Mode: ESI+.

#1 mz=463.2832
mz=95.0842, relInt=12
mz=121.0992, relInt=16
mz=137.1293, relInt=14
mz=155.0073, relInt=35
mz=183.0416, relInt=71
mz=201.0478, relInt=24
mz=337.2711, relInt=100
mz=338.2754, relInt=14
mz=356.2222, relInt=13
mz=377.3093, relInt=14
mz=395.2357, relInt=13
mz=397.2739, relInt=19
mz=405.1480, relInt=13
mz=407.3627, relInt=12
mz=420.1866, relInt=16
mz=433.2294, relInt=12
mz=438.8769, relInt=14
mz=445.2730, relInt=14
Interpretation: Tentative composition C23H44O7P+. Retention 8.2 min.

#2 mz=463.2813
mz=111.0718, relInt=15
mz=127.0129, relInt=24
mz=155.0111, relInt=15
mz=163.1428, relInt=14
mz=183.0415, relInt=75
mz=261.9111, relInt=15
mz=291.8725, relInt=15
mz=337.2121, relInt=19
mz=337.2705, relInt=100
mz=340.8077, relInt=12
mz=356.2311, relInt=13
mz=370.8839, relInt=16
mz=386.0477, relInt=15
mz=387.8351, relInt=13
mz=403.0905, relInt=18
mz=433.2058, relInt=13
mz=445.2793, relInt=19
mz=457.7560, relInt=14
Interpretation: Likely CCCCCC=CCC=CCCCCCCCC(=O)OCC(O)COP(=O)(O)OCC or a close isomer (C23H43O7P, [M+H]+). Much of the strong signal is not assigned to this ion. Retention 8.2 min.

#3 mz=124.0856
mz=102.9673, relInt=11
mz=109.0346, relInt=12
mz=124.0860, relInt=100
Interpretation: Tentative composition C6H10N3+. A better scan would help confirm this. Retention 8.4 min.

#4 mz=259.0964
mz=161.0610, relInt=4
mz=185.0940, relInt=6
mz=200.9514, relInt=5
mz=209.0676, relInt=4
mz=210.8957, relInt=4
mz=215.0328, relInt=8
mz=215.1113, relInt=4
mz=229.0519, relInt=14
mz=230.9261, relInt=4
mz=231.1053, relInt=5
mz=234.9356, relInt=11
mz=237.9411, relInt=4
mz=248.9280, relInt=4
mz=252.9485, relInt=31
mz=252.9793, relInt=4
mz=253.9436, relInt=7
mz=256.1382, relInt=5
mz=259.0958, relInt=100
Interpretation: Composition C15H15O4+; not identified further. A better scan would help confirm this. Retention 8.5 min.

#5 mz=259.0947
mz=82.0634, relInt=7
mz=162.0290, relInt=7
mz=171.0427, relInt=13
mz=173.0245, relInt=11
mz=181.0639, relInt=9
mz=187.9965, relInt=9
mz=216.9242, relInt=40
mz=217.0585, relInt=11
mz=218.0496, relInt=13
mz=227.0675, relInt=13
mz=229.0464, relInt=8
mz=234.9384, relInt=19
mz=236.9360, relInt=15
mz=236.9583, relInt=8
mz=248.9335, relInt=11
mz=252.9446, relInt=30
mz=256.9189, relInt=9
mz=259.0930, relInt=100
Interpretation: Tentative composition C15H15O4+. A better scan would help confirm this. Retention 8.5 min.

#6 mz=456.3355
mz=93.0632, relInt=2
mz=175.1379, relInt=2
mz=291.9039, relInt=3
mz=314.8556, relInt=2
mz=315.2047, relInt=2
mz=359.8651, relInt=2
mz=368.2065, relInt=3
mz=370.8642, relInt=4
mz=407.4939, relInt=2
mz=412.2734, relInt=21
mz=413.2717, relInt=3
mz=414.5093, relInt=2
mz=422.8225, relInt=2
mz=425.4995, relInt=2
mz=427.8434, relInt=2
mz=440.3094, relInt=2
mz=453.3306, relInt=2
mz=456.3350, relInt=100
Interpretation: Likely ethyl violet, CCN(CC)c1ccc(C(=C2C=CC(=[N+](CC)CC)C=C2)c2ccc(N(CC)CC)cc2)cc1 (C31H42N3, [M]+). Retention 8.5 min.
Peak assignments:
  412.2734 = C28H34N3+ (C3H8 lost)
  456.3350 = precursor
Candidates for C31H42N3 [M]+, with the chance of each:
  83% ethyl violet, CCN(CC)c1ccc(C(=C2C=CC(=[N+](CC)CC)C=C2)c2ccc(N(CC)CC)cc2)cc1
  17% something else

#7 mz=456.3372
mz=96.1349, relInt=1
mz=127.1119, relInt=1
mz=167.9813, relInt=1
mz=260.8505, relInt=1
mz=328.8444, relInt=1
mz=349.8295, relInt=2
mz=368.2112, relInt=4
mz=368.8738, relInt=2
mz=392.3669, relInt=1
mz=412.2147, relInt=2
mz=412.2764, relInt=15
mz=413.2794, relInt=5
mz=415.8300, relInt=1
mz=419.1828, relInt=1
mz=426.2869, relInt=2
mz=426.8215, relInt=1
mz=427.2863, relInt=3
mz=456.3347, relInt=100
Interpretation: C31H42N3+; most likely C31H42N3 as [M]+. No structure assigned. Retention 8.5 min.

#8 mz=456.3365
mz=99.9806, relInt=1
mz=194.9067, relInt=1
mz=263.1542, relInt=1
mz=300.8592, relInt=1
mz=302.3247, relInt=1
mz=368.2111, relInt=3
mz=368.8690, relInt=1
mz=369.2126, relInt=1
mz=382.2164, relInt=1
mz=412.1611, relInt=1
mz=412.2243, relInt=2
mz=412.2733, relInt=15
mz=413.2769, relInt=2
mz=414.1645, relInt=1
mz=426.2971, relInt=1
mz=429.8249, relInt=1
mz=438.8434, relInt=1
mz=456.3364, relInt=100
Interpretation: Tentative composition C31H42N3+. Retention 8.6 min.
Peak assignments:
  263.1542 = C18H19N2+
  412.2733 = C28H34N3+ (C3H8 lost)
  456.3364 = precursor
Candidates, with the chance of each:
  30% ethyl violet, CCN(CC)c1ccc(C(=C2C=CC(=[N+](CC)CC)C=C2)c2ccc(N(CC)CC)cc2)cc1 as [M]+
  4% CCN(CC)c1ccc(C2c3ccc(N(CC)CC)cc3-c3cc(N(CC)CC)ccc32)cc1 as [M+H]+
  66% something else

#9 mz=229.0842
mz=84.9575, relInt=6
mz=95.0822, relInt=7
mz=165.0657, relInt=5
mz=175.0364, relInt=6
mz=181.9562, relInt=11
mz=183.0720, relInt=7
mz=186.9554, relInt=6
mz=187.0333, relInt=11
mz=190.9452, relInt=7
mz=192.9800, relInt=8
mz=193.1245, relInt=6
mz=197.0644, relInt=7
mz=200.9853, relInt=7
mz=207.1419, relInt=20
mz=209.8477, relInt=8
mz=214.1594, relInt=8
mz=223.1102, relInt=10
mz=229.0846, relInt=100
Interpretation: Composition C14H13O3+; not identified further. A better scan would help confirm this. Retention 8.7 min.

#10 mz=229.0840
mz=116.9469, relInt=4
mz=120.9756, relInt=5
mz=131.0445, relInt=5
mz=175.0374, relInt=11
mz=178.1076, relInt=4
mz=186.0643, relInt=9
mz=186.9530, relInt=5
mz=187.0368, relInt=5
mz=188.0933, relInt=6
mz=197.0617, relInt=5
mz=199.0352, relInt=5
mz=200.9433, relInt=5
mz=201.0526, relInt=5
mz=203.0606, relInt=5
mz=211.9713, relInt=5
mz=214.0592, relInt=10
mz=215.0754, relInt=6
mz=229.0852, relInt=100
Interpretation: Composition C14H13O3+; not identified further. A better scan would help confirm this. Retention 8.7 min.

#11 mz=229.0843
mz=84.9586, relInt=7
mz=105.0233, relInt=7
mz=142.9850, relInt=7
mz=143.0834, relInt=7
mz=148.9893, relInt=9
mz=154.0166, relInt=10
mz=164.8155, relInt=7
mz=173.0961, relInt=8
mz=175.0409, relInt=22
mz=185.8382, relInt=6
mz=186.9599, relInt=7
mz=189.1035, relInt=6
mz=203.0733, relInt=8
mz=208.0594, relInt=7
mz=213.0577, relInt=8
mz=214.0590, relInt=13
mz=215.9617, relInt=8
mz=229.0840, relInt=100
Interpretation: Composition C14H13O3+; not identified further. A better scan would help confirm this. Retention 8.7 min.

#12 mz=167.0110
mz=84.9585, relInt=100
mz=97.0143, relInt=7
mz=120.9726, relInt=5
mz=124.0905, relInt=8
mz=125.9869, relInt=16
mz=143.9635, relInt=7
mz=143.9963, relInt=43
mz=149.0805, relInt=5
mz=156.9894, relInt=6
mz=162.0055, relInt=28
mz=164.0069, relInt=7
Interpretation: Likely inorganic or metal-containing ion. Retention 8.8 min.

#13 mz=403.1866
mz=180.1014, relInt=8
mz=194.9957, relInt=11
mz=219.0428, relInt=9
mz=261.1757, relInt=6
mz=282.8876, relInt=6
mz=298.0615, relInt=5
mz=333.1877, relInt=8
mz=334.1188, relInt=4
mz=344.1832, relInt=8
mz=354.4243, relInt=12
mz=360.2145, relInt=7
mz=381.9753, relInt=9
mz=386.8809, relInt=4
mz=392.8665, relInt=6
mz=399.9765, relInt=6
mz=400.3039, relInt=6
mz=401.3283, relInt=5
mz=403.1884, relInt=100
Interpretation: Tentative composition C24H28NaO4+. Another ion of the same compound would help confirm this. Retention 8.8 min.

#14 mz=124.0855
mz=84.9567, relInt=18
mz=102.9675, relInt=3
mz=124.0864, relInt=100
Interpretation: Likely inorganic or metal-containing ion. A better scan would help confirm this. Retention 8.9 min.

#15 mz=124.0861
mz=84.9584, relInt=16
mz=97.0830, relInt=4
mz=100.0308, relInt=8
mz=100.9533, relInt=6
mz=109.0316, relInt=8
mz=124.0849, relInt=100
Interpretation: Tentative composition C6H10N3+. A better scan would help confirm this. Retention 9.0 min.

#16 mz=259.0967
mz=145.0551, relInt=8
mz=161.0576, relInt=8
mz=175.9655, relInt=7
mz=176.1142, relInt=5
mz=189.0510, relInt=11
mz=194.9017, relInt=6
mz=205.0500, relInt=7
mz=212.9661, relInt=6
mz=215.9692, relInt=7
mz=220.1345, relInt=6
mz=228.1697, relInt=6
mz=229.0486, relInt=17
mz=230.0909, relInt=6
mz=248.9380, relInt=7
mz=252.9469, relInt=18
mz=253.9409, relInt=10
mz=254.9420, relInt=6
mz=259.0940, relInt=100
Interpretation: Composition C15H15O4+; not identified further. A better scan would help confirm this. Retention 9.0 min.

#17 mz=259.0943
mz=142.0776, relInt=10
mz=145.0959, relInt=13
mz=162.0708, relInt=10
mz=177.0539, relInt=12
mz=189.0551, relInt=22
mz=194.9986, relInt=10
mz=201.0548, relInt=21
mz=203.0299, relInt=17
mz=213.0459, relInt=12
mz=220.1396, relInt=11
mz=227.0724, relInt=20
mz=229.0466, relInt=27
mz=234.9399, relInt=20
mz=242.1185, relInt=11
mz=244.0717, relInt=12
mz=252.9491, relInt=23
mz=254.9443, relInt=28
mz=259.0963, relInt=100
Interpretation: Composition C15H15O4+; not identified further. A better scan would help confirm this. Retention 9.1 min.

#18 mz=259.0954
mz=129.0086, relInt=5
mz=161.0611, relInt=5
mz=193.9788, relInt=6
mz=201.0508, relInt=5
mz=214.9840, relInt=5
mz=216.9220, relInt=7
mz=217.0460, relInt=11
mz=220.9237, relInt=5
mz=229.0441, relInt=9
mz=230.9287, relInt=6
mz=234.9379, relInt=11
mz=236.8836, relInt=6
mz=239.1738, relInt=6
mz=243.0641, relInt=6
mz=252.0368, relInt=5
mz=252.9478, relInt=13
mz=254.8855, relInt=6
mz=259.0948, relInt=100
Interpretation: Composition C15H15O4+; not identified further. A better scan would help confirm this. Retention 9.1 min.

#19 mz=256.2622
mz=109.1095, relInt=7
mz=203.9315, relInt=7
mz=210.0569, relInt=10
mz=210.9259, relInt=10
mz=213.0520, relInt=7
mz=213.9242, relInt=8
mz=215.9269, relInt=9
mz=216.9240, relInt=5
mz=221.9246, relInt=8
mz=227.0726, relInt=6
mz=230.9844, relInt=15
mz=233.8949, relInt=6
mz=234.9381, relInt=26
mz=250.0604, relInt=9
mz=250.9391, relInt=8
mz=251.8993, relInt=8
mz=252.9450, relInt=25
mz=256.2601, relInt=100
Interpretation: Tentative composition C16H34NO+. A better scan would help confirm this. Retention 9.1 min.

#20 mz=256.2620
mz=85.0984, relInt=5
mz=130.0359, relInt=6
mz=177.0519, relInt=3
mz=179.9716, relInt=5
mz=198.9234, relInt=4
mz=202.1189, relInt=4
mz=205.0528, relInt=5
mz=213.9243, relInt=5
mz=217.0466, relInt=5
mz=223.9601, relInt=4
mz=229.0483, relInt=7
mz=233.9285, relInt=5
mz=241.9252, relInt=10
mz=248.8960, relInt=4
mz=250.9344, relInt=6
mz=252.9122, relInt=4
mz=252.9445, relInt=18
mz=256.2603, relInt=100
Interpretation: Tentative composition C16H34NO+. A better scan would help confirm this. Retention 9.2 min.

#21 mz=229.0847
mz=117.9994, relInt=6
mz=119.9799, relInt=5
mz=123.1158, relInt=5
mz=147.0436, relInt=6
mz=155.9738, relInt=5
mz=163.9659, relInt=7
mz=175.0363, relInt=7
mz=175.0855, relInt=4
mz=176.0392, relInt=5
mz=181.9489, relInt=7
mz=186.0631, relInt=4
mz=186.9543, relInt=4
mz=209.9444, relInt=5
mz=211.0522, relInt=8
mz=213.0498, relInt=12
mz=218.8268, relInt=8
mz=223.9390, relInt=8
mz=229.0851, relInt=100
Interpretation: Composition C14H13O3+; not identified further. A better scan would help confirm this. Retention 9.3 min.

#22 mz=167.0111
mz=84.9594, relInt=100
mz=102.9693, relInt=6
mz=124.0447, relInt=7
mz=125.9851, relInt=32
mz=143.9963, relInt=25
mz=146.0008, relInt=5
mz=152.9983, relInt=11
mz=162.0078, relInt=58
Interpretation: Likely inorganic or metal-containing ion. Retention 9.3 min.

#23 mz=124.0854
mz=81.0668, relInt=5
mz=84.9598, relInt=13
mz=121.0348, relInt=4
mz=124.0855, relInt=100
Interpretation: Likely inorganic or metal-containing ion. A better scan would help confirm this. Retention 9.5 min.

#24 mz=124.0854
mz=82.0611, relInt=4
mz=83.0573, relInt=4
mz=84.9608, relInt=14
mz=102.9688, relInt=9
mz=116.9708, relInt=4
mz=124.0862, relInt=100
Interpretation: Likely inorganic or metal-containing ion. A better scan would help confirm this. Retention 9.5 min.

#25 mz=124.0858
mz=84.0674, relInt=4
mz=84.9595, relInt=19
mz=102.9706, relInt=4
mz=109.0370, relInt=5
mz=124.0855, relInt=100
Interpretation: Composition C6H10N3+; not identified further. A better scan would help confirm this. Retention 9.5 min.

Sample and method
Species: Citrus sinensis
Instrument: maXis 4G
Preparation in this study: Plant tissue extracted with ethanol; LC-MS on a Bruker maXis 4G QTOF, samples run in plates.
Run details: strain: Temple; genotype: rootstock: Cleopatra Mandarin; material: Roots; hlb disease rating: 3
Title: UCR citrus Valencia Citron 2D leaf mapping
